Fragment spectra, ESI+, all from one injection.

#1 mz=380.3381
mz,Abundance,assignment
89.060,73,
107.070,6,C4H11O3+
133.086,48,
151.096,5,C6H15O4+
177.113,7,
195.123,100,C8H19O5+
298.275,8,C18H36NO2+ (C2H10O3 lost)
363.312,4,
Identity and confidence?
Tentatively 3,6,9,12-Tetraoxatetracosan-1-ol, CCCCCCCCCCCCOCCOCCOCCOCCO or a related isomer (C20H42O5, [M+NH4]+). Elutes at 5.7 min.
Structure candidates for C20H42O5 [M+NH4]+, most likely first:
3,6,9,12-Tetraoxatetracosan-1-ol, CCCCCCCCCCCCOCCOCCOCCOCCO, p=0.68
2-[2-[2-(2-dodecan-2-yloxyethoxy)ethoxy]ethoxy]ethanol, CCCCCCCCCCC(C)OCCOCCOCCOCCO, p=0.09
2-[2-[2-(2-dodecan-3-yloxyethoxy)ethoxy]ethoxy]ethanol, CCCCCCCCCC(CC)OCCOCCOCCOCCO, p=0.06
something else, p=0.17

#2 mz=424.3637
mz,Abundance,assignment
85.101,18,C6H13+
89.060,100,
90.977,5,
97.101,4,C7H13+
133.086,53,
177.112,10,
220.936,6,
239.149,19,C10H23O6+
257.248,6,
407.337,28,C22H47O6+ (NH3 lost)
Annotation?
Likely Laureth-5, CCCCCCCCCCCCOCCOCCOCCOCCOCCO or a close isomer (C22H46O6, [M+NH4]+). Elutes at 5.8 min.
Structure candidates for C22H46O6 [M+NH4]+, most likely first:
Laureth-5, CCCCCCCCCCCCOCCOCCOCCOCCOCCO, p=0.73
something else, p=0.27

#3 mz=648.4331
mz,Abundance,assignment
81.070,8,C6H9+
83.086,7,C6H11+
89.060,16,C4H9O2+
95.086,59,C7H11+
133.086,11,C6H13O3+
141.091,11,C8H13O2+
159.102,16,C8H15O3+
215.128,83,C11H19O4+
311.258,100,C19H35O3+
451.342,81,C27H47O5+
Best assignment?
Tentative composition C33H62NO11+. Elutes at 5.9 min.

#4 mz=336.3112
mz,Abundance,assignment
83.086,4,
85.101,12,C6H13+
89.060,100,
107.070,6,C4H11O3+
113.884,3,
133.086,28,
139.988,3,
151.097,59,C6H15O4+
281.164,3,
319.285,25,C18H39O4+ (NH3 lost)
Which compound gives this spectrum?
Tentatively Triethylene Glycol Monododecyl Ether, CCCCCCCCCCCCOCCOCCOCCO or a related isomer (C18H38O4, [M+NH4]+). Class: Organooxygen compounds. Elutes at 5.9 min.
Structure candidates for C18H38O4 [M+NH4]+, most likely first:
Triethylene Glycol Monododecyl Ether, CCCCCCCCCCCCOCCOCCOCCO, p=0.63
2-[2-[2-(10-methylundecoxy)ethoxy]ethoxy]ethanol, CC(C)CCCCCCCCCOCCOCCOCCO, p=0.06
2-[2-[2-(3-methylundecoxy)ethoxy]ethoxy]ethanol, CCCCCCCCC(C)CCOCCOCCOCCO, p=0.05
2-[2-[2-(9-methylundecoxy)ethoxy]ethoxy]ethanol, CCC(C)CCCCCCCCOCCOCCOCCO, p=0.04
2-[2-[2-(5-methylundecoxy)ethoxy]ethoxy]ethanol, CCCCCCC(C)CCCCOCCOCCOCCO, p=0.03
something else, p=0.19

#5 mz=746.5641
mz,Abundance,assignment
87.044,10,C4H7O2+
89.060,100,C4H9O2+
133.086,80,C6H13O3+
177.112,23,C8H17O4+
342.836,4,
547.334,8,C24H51O13+
746.556,6,C37H80NO13+ precursor
Which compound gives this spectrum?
Ion C37H80NO13+, likely [M+NH4]+ of C37H76O13; structure open. Elutes at 5.9 min.
Structure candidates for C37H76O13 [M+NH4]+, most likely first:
CCCCCCCCCCCCCOCCOCCOCCOCCOCCOCCOCCOCCOCCOCCOCCOCCO, p=0.46
CC(C)CCCCCCCCCCOCCOCCOCCOCCOCCOCCOCCOCCOCCOCCOCCOCCO, p=0.04
something else, p=0.50

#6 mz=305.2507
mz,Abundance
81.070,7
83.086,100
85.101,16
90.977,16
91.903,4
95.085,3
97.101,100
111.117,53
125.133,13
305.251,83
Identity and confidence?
Low-mass fragments fit 97.101 C7H13+, 85.101 C6H13+, 83.086 C6H11+, 81.070 C6H9+. No confident formula. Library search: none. Elutes at 5.9 min.

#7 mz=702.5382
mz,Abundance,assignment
87.044,8,C4H7O2+
89.060,100,C4H9O2+
133.086,66,C6H13O3+
177.112,22,C8H17O4+
503.305,13,C22H47O12+
Which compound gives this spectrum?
Ion C35H76NO12+, likely [M+NH4]+ of C35H72O12; structure open. Elutes at 5.9 min.
Structure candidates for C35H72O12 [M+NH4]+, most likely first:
CCCCCCCCCCCCCOCCOCCOCCOCCOCCOCCOCCOCCOCCOCCOCCO, p=0.46
CC(C)CCCCCCCCCCOCCOCCOCCOCCOCCOCCOCCOCCOCCOCCOCCO, p=0.04
something else, p=0.50

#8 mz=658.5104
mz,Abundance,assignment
87.044,6,C4H7O2+
89.060,100,C4H9O2+
131.071,3,
133.086,73,C6H13O3+
177.112,20,C8H17O4+
221.139,5,C10H21O5+
459.281,20,C20H43O11+
658.513,4,C33H72NO11+ precursor
Identity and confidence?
Ion C33H72NO11+, likely [M+NH4]+ of C33H68O11; structure open. Class: Organooxygen compounds. Elutes at 6.0 min.
Structure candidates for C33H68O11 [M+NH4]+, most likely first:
C13-Alcohol-10-ethoxylate, CCCCCCCCCCCCCOCCOCCOCCOCCOCCOCCOCCOCCOCCOCCO, p=0.23
CCCCCCCCCCCC(C)OCCOCCOCCOCCOCCOCCOCCOCCOCCOCCO, p=0.20
CC(C)CCCCCCCCCCOCCOCCOCCOCCOCCOCCOCCOCCOCCOCCO, p=0.05
something else, p=0.52

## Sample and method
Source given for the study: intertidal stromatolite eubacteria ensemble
MS platform: Q Exactive
Preparation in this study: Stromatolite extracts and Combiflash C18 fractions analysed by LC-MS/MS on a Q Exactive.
Setting: intertidal pool
Title: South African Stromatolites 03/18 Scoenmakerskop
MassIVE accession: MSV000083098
